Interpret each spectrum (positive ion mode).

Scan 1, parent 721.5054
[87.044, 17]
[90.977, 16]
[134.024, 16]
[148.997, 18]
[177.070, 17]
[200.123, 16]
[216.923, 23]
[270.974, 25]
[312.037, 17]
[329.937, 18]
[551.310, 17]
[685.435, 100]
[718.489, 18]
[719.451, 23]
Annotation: Ion formula probably C44H70N2O4P+. Another ion of the same compound would help confirm this. Much of the strong signal is not assigned to this ion. Retention 780 s.

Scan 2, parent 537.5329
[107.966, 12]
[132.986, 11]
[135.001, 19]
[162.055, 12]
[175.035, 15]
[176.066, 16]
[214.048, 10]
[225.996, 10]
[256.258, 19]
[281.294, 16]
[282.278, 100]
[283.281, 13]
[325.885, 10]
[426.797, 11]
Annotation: Ion formula probably C34H69N2O2+. Retention 663 s.

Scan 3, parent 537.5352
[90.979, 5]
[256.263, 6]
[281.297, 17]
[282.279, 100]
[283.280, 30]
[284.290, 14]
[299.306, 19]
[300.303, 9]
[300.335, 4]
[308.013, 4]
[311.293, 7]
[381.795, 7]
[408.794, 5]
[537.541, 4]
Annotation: [M+H]+ of C34H68N2O2; a weak lead is N-[2-(hexadecanoylamino)ethyl]hexadecanamide, CCCCCCCCCCCCCCCC(=O)NCCNC(=O)CCCCCCCCCCCCCCC or something close to it. Estimated probability 0.61. Retention 630 s.
Peak formulas, by exact mass: 256.263 = C16H34NO+ | 282.279 = C18H36NO+ | 299.306 = C18H39N2O+ | 537.541 = C34H69N2O2+ precursor
Chance of each structure for C34H68N2O2 [M+H]+: N-[2-(hexadecanoylamino)ethyl]hexadecanamide, CCCCCCCCCCCCCCCC(=O)NCCNC(=O)CCCCCCCCCCCCCCC, p=0.61 | other, p=0.39

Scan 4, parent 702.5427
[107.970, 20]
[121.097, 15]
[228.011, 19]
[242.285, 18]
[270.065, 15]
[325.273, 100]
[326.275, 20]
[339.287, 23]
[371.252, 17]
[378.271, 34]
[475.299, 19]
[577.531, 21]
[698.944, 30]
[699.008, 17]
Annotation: Ion formula probably C39H77NO7P+. Retention 586 s.

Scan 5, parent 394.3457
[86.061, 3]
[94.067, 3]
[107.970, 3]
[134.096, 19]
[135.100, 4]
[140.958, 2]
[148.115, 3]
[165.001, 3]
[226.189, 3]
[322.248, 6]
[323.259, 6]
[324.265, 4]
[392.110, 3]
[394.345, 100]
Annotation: Ion formula probably C28H44N+. This spectrum alone may not be enough to confirm it. Retention 634 s.

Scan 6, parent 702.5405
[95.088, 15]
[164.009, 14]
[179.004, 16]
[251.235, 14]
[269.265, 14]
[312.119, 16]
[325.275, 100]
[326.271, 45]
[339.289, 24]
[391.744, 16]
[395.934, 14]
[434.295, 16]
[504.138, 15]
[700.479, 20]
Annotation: Ion formula probably C39H77NO7P+. Retention 546 s.

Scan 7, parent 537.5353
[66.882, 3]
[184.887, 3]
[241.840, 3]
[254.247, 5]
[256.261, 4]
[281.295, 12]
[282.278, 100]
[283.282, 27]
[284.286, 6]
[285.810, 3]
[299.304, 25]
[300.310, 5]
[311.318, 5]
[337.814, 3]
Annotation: [M+H]+ of C34H68N2O2; a weak lead is N-[2-(hexadecanoylamino)ethyl]hexadecanamide, CCCCCCCCCCCCCCCC(=O)NCCNC(=O)CCCCCCCCCCCCCCC or something close to it. Estimated probability 0.63. Retention 631 s.
Peak formulas, by exact mass: 254.247 = C16H32NO+ | 281.295 = C18H37N2+ | 282.278 = C18H36NO+
Chance of each structure for C34H68N2O2 [M+H]+: N-[2-(hexadecanoylamino)ethyl]hexadecanamide, CCCCCCCCCCCCCCCC(=O)NCCNC(=O)CCCCCCCCCCCCCCC, p=0.63 | other, p=0.37

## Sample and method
Instrument: maXis
This injection: run type: blank
Study: Microbial Demo Data ASM 2017
MassIVE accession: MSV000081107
